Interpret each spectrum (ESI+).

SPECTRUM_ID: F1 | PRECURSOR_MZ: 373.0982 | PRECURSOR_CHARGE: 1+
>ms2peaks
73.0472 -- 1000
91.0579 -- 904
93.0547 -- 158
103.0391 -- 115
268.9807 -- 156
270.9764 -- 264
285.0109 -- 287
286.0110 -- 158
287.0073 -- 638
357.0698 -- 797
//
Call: Likely siloxane background ion. Retention 395 s. Energy setting: 35.

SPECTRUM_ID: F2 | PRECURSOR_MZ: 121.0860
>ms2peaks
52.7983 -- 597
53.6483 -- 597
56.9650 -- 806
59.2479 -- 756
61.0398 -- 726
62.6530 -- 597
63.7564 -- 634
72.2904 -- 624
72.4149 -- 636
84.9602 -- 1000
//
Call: Ion formula C5H13O3+; adduct and structure open. A better scan would help confirm this. Much of the strong signal is not assigned to this ion. The spectrum may be mixed. Retention 394 s. Energy setting: 35.

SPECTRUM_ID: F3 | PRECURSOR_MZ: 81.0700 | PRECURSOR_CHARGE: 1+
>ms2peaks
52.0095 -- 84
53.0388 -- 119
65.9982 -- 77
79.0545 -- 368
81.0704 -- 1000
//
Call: Best ion formula, uncertain: C6H9+. Possibly formed in the source. Retention 397 s. Energy setting: 35.

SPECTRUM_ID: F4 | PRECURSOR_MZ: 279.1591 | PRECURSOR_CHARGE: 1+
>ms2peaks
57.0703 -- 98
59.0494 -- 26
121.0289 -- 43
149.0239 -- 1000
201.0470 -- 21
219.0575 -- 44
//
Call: Likely Dibutyl phthalate, CCCCOC(=O)c1ccccc1C(=O)OCCCC or a close isomer (C16H22O4, [M+H]+). Retention 393 s. Energy setting: 35.
Assigned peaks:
57.0703: C4H9+
121.0289: C7H5O2+
149.0239: C8H5O3+
Structure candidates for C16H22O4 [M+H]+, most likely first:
Dibutyl phthalate, CCCCOC(=O)c1ccccc1C(=O)OCCCC 0.82
Diisobutyl phthalate, CC(C)COC(=O)c1ccccc1C(=O)OCC(C)C 0.06
not listed 0.12

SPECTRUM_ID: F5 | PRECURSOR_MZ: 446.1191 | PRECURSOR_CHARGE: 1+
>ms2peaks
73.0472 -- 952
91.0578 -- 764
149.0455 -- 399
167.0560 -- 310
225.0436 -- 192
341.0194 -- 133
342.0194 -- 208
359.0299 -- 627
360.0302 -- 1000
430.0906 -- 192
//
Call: Likely siloxane background ion. Retention 395 s. Energy setting: 35.

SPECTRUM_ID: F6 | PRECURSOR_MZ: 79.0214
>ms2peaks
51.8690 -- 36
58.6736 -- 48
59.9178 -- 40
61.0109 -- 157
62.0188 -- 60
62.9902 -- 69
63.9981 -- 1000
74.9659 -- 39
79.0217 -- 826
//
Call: Likely Dimethyl sulfoxide, C[S+](C)[O-] or a close isomer (C2H6OS, [M+H]+). Retention 394 s. Energy setting: 35.
Assigned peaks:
61.0109: C2H5S+ loss of H2O
62.9902: CH3OS+ loss of CH4
79.0217: C2H7OS+ precursor
Structure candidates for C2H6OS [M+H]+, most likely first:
Dimethyl sulfoxide, C[S+](C)[O-] 0.46
not listed 0.54

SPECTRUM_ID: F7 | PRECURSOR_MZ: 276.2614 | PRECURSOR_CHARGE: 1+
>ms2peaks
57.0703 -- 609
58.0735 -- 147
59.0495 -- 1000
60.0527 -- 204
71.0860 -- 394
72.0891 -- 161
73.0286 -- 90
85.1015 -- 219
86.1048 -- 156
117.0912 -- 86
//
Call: Likely formula C16H34O3 ([M+H]+, ion C16H35O3+). What was isolated is the M+1 isotope of that ion. Retention 395 s. Energy setting: 35.

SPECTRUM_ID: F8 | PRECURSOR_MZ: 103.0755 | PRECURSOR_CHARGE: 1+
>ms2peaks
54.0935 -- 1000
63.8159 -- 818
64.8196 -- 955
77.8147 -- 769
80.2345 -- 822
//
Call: Ion formula C5H11O2+; adduct and structure open. A better scan would help confirm this. Much of the strong signal is not assigned to this ion. Retention 392 s. Energy setting: 35.

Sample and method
Species: Vibrio cholerae
Instrument: Thermo Fusion Orbitrap
Method: rp pos
Material: bacterial cells
Strain: N16961 background
Title: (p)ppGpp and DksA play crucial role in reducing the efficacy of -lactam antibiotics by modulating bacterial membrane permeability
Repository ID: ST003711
